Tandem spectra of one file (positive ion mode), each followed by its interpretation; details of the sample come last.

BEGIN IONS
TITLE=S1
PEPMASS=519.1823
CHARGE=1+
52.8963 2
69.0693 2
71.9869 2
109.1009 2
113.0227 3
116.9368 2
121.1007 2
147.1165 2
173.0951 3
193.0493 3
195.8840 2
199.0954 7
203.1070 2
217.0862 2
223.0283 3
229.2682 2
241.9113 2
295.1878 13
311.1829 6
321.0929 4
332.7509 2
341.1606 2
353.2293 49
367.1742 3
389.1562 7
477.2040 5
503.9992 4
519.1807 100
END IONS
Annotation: Best ion formula, uncertain: C24H32NaO11+. Another ion of the same compound would help confirm this. It comes off at 18.0 min.

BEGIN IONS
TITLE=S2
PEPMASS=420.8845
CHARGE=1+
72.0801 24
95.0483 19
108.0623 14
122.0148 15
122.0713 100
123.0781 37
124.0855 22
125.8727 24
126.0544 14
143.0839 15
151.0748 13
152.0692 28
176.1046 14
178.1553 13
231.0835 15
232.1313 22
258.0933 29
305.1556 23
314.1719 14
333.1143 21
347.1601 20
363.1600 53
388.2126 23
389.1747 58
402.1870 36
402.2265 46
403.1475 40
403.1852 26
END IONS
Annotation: Likely inorganic or metal-containing ion. A better scan would help confirm this. Confidence 0.78. It comes off at 0.8 min.

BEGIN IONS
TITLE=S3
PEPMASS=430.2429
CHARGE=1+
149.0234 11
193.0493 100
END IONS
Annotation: Ion C21H36NO8+, likely [M+NH4]+ of C21H32O8; structure open. Another ion of the same compound would help confirm this. Confidence 0.90. It comes off at 17.6 min.
Peak assignments: 149.0234 = C8H5O3+ | 193.0493 = C10H9O4+

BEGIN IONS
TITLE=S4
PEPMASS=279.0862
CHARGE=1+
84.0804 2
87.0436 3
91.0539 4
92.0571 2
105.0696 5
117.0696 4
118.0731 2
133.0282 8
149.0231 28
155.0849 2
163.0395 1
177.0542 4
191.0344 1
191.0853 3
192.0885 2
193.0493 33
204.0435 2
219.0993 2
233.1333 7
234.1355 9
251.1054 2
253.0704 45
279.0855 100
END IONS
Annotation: Best ion formula, uncertain: C14H15O6+. Confidence 0.53. It comes off at 10.5 min.
Peak assignments: 87.0436 = C4H7O2+ | 91.0539 = C7H7+ | 105.0696 = C8H9+ | 117.0696 = C9H9+ | 133.0282 = C8H5O2+ | 149.0231 = C8H5O3+ | 177.0542 = C10H9O3+ | 193.0493 = C10H9O4+ loss of C4H6O2 | 253.0704 = C12H13O6+ loss of C2H2 | 279.0855 = C14H15O6+ precursor

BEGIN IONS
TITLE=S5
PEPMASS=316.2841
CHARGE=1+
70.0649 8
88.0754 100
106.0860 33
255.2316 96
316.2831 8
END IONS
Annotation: [M+H]+ of C18H37NO3; probably N,N-bis(2-hydroxyethyl)tetradecanamide, CCCCCCCCCCCCCC(=O)N(CCO)CCO or a near isomer. Class: Fatty Acyls. Confidence 0.72. It comes off at 15.1 min.
Chance of each structure for C18H37NO3 [M+H]+: 72% N,N-bis(2-hydroxyethyl)tetradecanamide, CCCCCCCCCCCCCC(=O)N(CCO)CCO | 28% not listed
Peak assignments: 70.0649 = C4H8N+ | 88.0754 = C4H10NO+ | 106.0860 = C4H12NO2+ | 255.2316 = C16H31O2+ loss of C2H7NO | 316.2831 = C18H38NO3+ precursor

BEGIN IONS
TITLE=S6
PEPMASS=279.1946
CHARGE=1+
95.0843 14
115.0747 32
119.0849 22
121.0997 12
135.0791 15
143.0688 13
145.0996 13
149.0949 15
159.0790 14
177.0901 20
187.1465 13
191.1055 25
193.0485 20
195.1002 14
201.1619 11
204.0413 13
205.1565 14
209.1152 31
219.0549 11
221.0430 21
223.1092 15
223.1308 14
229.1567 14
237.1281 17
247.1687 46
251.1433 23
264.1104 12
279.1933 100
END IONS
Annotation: Neutral losses: CH4O to 247.1687, C4H8 to 223.1308. Low-mass fragments fit 119.0849 C9H11+, 115.0747 C6H11O2+. No confident formula. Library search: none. It comes off at 19.1 min.

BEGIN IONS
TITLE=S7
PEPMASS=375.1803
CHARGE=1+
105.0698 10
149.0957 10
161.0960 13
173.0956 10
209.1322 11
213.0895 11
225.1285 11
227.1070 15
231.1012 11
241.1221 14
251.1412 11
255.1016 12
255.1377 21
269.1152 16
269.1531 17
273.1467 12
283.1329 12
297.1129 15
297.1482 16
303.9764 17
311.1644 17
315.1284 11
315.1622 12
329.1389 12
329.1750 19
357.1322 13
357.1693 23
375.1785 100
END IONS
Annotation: Best ion formula, uncertain: C21H27O6+. Confidence 0.88. It comes off at 11.3 min.
Peak assignments: 105.0698 = C8H9+ | 149.0957 = C10H13O+ | 161.0960 = C11H13O+ | 173.0956 = C12H13O+ | 209.1322 = C16H17+ | 227.1070 = C15H15O2+ | 231.1012 = C14H15O3+ | 241.1221 = C16H17O2+ | 255.1016 = C16H15O3+ | 255.1377 = C17H19O2+ | 269.1531 = C18H21O2+ | 283.1329 = C18H19O3+ loss of C3H8O3 | 297.1482 = C19H21O3+ loss of C2H6O3 | 311.1644 = C20H23O3+ loss of CH2O2 + H2O | 329.1389 = C19H21O5+ loss of C2H6O | 329.1750 = C20H25O4+ loss of CH2O2 | 357.1693 = C21H25O5+ loss of H2O | 375.1785 = C21H27O6+ precursor

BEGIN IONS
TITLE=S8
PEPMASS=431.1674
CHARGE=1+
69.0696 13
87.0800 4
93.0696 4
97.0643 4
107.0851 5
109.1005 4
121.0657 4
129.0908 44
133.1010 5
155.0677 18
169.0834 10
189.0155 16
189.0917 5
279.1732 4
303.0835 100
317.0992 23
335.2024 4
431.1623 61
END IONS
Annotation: Low-mass fragments fit 129.0908 C7H13O2+, 69.0696 C5H9+. Formula candidates: C21H28NaO8+ (87% of fragment height). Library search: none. It comes off at 16.3 min.

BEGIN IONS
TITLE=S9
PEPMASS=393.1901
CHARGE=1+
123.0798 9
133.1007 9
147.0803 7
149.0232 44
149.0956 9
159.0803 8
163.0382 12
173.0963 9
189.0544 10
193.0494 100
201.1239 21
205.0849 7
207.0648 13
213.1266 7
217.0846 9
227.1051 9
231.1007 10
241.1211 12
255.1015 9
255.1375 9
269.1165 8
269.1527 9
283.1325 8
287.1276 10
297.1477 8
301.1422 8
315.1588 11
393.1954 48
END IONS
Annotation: Best ion formula, uncertain: C21H29O7+. Confidence 0.84. It comes off at 11.3 min.
Peak assignments: 123.0798 = C8H11O+ | 133.1007 = C10H13+ | 147.0803 = C10H11O+ | 149.0232 = C8H5O3+ | 149.0956 = C10H13O+ | 159.0803 = C11H11O+ | 163.0382 = C9H7O3+ | 173.0963 = C12H13O+ | 189.0544 = C11H9O3+ | 193.0494 = C10H9O4+ | 205.0849 = C12H13O3+ | 207.0648 = C11H11O4+ | 213.1266 = C15H17O+ | 217.0846 = C13H13O3+ | 231.1007 = C14H15O3+ | 241.1211 = C16H17O2+ | 255.1375 = C17H19O2+ | 269.1527 = C18H21O2+ | 283.1325 = C18H19O3+ | 287.1276 = C17H19O4+ | 297.1477 = C19H21O3+ loss of C2H8O4 | 301.1422 = C18H21O4+ loss of C3H8O3 | 315.1588 = C19H23O4+ loss of C2H6O3

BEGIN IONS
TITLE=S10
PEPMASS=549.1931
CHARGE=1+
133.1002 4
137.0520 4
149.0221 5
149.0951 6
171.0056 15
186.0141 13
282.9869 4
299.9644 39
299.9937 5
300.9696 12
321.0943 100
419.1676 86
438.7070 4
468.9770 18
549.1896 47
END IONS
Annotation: Best ion formula, uncertain: C25H34NaO12+. Confidence 0.83. It comes off at 17.6 min.
Peak assignments: 133.1002 = C10H13+ | 149.0221 = C8H5O3+ | 149.0951 = C10H13O+ | 321.0943 = C14H18NaO7+ | 419.1676 = C20H28NaO8+ | 549.1896 = C25H34NaO12+ precursor

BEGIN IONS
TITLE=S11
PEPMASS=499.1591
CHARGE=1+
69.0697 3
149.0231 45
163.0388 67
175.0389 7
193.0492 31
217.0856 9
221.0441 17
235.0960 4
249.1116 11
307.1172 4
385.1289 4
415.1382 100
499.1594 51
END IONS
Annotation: Best ion formula, uncertain: C26H27O10+. Confidence 0.78. It comes off at 17.1 min.
Peak assignments: 149.0231 = C8H5O3+ | 163.0388 = C9H7O3+ | 175.0389 = C10H7O3+ | 193.0492 = C10H9O4+ | 217.0856 = C13H13O3+ | 221.0441 = C11H9O5+ | 249.1116 = C14H17O4+ | 415.1382 = C22H23O8+ loss of C4H4O2 | 499.1594 = C26H27O10+ precursor

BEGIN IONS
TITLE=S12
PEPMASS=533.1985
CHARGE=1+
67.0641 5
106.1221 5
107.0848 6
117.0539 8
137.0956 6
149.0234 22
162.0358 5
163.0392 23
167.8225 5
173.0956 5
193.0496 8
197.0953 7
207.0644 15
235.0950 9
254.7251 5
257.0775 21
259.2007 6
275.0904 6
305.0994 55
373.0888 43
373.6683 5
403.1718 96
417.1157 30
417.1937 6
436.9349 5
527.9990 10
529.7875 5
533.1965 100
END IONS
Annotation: Ion C25H34NaO11+, likely [M+Na]+ of C25H34O11; structure open. Confidence 0.88. It comes off at 16.8 min.
Peak assignments: 107.0848 = C8H11+ | 117.0539 = C5H9O3+ | 137.0956 = C9H13O+ | 149.0234 = C8H5O3+ | 163.0392 = C9H7O3+ | 173.0956 = C12H13O+ | 193.0496 = C10H9O4+ | 197.0953 = C14H13O+ | 207.0644 = C11H11O4+ | 257.0775 = C13H14NaO4+ | 275.0904 = C15H15O5+ | 305.0994 = C14H18NaO6+ | 373.0888 = C17H18NaO8+ | 403.1718 = C20H28NaO7+ | 417.1157 = C19H22NaO9+ | 533.1965 = C25H34NaO11+ precursor

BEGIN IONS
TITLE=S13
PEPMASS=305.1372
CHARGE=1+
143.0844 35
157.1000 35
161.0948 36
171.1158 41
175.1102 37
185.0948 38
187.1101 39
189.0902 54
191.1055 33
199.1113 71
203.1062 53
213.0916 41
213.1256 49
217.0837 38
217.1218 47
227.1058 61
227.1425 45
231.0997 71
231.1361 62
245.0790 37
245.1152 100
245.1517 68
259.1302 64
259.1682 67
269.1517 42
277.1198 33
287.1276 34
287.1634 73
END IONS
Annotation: Best ion formula, uncertain: C17H21O5+. A better scan would help confirm this. It comes off at 10.7 min.

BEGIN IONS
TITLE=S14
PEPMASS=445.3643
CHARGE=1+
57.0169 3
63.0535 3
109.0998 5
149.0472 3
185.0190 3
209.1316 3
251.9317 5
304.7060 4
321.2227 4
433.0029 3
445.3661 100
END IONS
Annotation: Best ion formula, uncertain: C27H50NaO3+. Another ion of the same compound would help confirm this. It comes off at 21.7 min.

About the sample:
Source given for the study: environmental samples
Mass spectrometer: Q Exactive
Preparation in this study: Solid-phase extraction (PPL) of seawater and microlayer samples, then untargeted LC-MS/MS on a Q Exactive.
Setting: seaspray mesocosm
Material: dissolved organic matter
Extract: solid-phase extraction (PPL)
Dataset: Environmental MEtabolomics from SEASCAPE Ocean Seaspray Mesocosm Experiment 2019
